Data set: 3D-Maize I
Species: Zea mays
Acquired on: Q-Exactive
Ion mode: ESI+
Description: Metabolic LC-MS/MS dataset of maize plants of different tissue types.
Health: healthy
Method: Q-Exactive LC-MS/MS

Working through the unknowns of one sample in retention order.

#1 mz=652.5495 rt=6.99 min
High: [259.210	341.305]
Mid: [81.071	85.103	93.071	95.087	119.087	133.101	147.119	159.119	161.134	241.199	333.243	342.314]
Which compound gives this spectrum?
Ion formula probably C39H74NO6+. This ion alone may not settle the call.

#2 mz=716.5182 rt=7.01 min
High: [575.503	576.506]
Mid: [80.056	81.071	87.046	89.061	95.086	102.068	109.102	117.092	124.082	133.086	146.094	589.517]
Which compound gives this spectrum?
Fragments with one fitting formula: 133.086 C6H13O3+, 117.092 C6H13O2+, 109.102 C8H13+, 95.086 C7H11+, 81.071 C6H9+. No formula scored well. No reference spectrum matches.

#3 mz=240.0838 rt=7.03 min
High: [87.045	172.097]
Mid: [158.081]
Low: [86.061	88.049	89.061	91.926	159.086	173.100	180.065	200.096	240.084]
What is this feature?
C9H15NNaO5+; most likely C9H15NO5 as [M+Na]+. No structure assigned. Likely class: Carboxylic acids and derivatives. This ion alone may not settle the call.
Assigned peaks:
  87.045 C4H7O2+ loss of C5H8NNaO3
  158.081 C7H12NO3+ loss of C2H3NaO2
  172.097 C8H14NO3+ loss of CHNaO2
  240.084 precursor

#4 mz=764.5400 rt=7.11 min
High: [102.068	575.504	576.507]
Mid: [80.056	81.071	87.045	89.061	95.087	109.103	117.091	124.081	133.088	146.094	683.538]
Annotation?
Ion formula probably C40H79NO10P+.
Assigned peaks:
  117.091 C6H13O2+
  575.504 C37H67O4+ loss of C3H12NO6P

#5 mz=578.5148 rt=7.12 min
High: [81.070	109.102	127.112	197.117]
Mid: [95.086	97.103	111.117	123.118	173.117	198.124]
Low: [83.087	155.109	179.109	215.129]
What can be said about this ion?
Candidate ion formulas, none certain: C36H68NO4+ 0.84. Under C36H68NO4+: assigned ions: 215.129 C11H19O4+, 197.117 C11H17O3+, 173.117 C9H17O3+, 127.112 C8H15O+, 111.117 C8H15+, 109.102 C8H13+, 95.086 C7H11+, 81.070 C6H9+. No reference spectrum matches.

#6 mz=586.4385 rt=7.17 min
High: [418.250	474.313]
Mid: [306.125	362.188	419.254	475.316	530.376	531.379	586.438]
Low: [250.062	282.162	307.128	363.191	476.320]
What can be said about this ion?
C36H61NO3P+; most likely C36H60NO3P as [M+H]+. No structure assigned. Likely class: Benzene and substituted derivatives.
Ranked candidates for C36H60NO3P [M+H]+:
  11% CCCCN(CCCC)P(=O)(Oc1ccc(C(C)(C)C)cc1C(C)(C)C)Oc1ccc(C(C)(C)C)cc1C(C)(C)C (in silico)
  3% CC(C)(C)c1cc(C(C)(C)C)c(OP(N)(=O)Oc2c(C(C)(C)C)cc(C(C)(C)C)cc2C(C)(C)C)c(C(C)(C)C)c1 (in silico)
  86% something else
Assigned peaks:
  418.250 C24H37NO3P+ loss of C12H24
  474.313 C28H45NO3P+ loss of C8H16
  530.376 C32H53NO3P+ loss of C4H8
  586.438 precursor

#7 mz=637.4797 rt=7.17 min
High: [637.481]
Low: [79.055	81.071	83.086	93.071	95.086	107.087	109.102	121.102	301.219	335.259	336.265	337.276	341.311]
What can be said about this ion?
C39H66NaO5+; most likely C39H66O5 as [M+Na]+. No structure assigned. A better scan would help confirm this.
Assigned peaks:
  79.055 C6H7+
  81.071 C6H9+
  83.086 C6H11+
  93.071 C7H9+
  95.086 C7H11+
  107.087 C8H11+
  109.102 C8H13+
  121.102 C9H13+
  335.259 C21H35O3+
  337.276 C21H37O3+
  637.481 precursor

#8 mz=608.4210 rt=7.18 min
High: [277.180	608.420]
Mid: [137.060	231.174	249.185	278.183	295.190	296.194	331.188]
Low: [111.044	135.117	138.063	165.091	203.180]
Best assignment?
Ion formula probably C36H60NNaO3P+. This ion alone may not settle the call.

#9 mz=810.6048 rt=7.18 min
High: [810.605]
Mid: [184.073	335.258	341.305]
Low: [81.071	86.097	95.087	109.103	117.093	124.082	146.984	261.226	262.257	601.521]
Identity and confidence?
C46H85NO8P+; most likely C46H84NO8P as [M+H]+. No structure assigned. Likely class: Glycerophospholipids. A better scan would help confirm this.
Assigned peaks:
  81.071 C6H9+
  86.097 C5H12N+
  146.984 C4H4O4P+
  184.073 C5H15NO4P+
  341.305 C21H41O3+
  601.521 C39H69O4+
  810.605 precursor

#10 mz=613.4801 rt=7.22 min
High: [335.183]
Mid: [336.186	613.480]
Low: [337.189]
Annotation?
Ion formula probably C37H66NaO5+. This ion alone may not settle the call.

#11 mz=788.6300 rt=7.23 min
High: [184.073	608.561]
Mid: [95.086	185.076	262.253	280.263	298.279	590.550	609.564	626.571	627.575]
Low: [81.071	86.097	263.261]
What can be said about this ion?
Fragments with one fitting formula: 95.086 C7H11+, 86.097 C5H12N+. No formula scored well. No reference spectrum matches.

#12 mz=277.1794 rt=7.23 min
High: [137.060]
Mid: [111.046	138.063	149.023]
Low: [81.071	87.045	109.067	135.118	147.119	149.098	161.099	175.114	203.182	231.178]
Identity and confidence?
Ion formula probably C17H25O3+. A better scan would help confirm this.
Ranked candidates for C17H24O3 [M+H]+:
  31% cyclandelate, CC1CC(OC(=O)C(O)c2ccccc2)CC(C)(C)C1
  69% something else
Assigned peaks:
  137.060 C8H9O2+ loss of C9H16O
  149.023 C8H5O3+ loss of C9H20

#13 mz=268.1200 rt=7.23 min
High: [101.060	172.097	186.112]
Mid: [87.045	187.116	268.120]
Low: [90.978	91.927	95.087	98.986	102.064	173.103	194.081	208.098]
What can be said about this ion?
Fragments with one fitting formula: 101.060 C5H9O2+, 87.045 C4H7O2+. No formula scored well. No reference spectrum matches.

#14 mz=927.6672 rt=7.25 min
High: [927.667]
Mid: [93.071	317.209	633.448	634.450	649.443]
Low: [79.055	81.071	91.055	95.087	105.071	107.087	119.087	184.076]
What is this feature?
Fragments with one fitting formula: 91.055 C7H7+, 81.071 C6H9+, 79.055 C6H7+. No formula scored well. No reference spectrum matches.

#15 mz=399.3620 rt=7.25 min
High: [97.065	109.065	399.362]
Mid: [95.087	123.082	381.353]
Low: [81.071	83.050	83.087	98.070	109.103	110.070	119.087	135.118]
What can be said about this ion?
Ion formula probably C28H47O+. This ion alone may not settle the call.
Assigned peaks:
  83.050 C5H7O+
  97.065 C6H9O+
  109.065 C7H9O+
  381.353 C28H45+ loss of H2O
  399.362 precursor

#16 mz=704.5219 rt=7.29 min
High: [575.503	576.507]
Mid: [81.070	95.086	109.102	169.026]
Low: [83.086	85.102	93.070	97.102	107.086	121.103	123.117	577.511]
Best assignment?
Composition C38H75NO8P+; not identified further. Likely class: Glycerophospholipids.
Assigned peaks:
  81.070 C6H9+
  83.086 C6H11+
  85.102 C6H13+
  93.070 C7H9+
  95.086 C7H11+
  97.102 C7H13+
  107.086 C8H11+
  109.102 C8H13+
  123.117 C9H15+
  169.026 C4H10O5P+

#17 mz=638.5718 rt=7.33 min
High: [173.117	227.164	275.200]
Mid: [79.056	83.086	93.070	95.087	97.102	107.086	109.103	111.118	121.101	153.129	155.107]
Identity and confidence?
Fragments with one fitting formula: 121.101 C9H13+, 107.086 C8H11+, 97.102 C7H13+, 93.070 C7H9+, 83.086 C6H11+. No formula scored well. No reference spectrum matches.

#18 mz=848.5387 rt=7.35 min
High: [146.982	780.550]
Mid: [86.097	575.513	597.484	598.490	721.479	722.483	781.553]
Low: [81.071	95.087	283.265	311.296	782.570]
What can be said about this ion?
Ion formula probably C45H80NNaO10P+. This ion alone may not settle the call.
Assigned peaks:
  86.097 C5H12N+
  146.982 C2H5NaO4P+
  283.265 C18H35O2+
  311.296 C20H39O2+

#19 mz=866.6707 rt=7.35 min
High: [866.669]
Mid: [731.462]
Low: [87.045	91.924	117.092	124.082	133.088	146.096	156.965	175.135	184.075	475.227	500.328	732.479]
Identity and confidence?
Ion formula probably C48H93NNaO10+. A better scan would help confirm this.

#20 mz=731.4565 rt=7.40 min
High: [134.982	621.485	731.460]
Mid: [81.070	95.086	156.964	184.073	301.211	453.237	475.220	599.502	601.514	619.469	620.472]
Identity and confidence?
Fragments with one fitting formula: 95.086 C7H11+, 81.070 C6H9+. No formula scored well. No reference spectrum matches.

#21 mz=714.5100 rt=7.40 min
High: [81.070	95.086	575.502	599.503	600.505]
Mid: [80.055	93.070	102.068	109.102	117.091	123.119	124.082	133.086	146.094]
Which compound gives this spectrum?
Ion formula probably C39H73NO8P+. A better scan would help confirm this.

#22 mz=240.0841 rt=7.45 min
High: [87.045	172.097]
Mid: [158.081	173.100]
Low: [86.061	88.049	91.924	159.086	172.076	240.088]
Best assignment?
C9H15NNaO5+; most likely C9H15NO5 as [M+Na]+. No structure assigned. Likely class: Carboxylic acids and derivatives. This ion alone may not settle the call.
Assigned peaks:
  86.061 C4H8NO+ loss of C5H7NaO4
  87.045 C4H7O2+ loss of C5H8NNaO3
  158.081 C7H12NO3+ loss of C2H3NaO2
  172.097 C8H14NO3+ loss of CHNaO2
  240.088 precursor

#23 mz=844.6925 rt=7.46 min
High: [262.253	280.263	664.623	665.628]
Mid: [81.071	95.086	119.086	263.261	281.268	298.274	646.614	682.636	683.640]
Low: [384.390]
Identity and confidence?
Composition C48H94NO10+; not identified further.
Assigned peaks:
  81.071 C6H9+
  95.086 C7H11+
  119.086 C9H11+
  262.253 C18H32N+
  280.263 C18H34NO+
  646.614 C42H80NO3+ loss of C6H14O7
  665.628 C46H81O2+ loss of C2H13NO8
  682.636 C42H84NO5+ loss of C6H10O5

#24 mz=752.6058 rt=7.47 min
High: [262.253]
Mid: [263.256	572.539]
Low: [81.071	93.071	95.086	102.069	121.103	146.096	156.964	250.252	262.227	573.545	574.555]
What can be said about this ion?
Ion formula probably C44H82NO8+. A better scan would help confirm this.

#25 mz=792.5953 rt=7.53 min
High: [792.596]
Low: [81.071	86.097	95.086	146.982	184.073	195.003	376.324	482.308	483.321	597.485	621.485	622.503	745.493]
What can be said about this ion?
Fragments with one fitting formula: 95.086 C7H11+, 86.097 C5H12N+. No formula scored well. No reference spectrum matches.

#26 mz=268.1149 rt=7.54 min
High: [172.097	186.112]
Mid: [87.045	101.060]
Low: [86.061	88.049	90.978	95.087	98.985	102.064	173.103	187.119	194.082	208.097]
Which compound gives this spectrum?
Ion formula probably C11H19NNaO5+. This ion alone may not settle the call.
Assigned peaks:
  87.045 C4H7O2+ loss of C7H12NNaO3
  101.060 C5H9O2+ loss of C6H10NNaO3
  172.097 C8H14NO3+ loss of C3H5NaO2
  186.112 C9H16NO3+ loss of C2H3NaO2
  194.082 C10H12NO3+ loss of CH7NaO2
  208.097 C11H14NO3+ loss of H5NaO2

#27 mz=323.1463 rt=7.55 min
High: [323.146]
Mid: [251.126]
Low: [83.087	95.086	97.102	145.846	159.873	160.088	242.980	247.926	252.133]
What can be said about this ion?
Ion formula probably C15H24NaO6+.
Ranked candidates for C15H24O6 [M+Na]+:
  14% 2-[2-(2-prop-2-enoyloxypropoxy)propoxy]propyl prop-2-enoate, C=CC(=O)OCC(C)OCC(C)OCC(C)OC(=O)C=C
  86% something else
Assigned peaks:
  83.087 C6H11+
  95.086 C7H11+
  97.102 C7H13+
  160.088 C11H12O+•
  251.126 C12H20NaO4+ loss of C3H4O2
  323.146 precursor

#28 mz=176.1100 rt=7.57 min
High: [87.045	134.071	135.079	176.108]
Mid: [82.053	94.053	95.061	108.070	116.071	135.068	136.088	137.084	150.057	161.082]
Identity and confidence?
C11H14NO+; most likely C11H13NO as [M+H]+. No structure assigned.

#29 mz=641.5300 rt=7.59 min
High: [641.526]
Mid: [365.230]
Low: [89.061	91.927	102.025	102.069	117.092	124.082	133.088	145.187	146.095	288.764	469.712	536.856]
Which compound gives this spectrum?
Ion formula probably C43H70NaO2+. This ion alone may not settle the call.
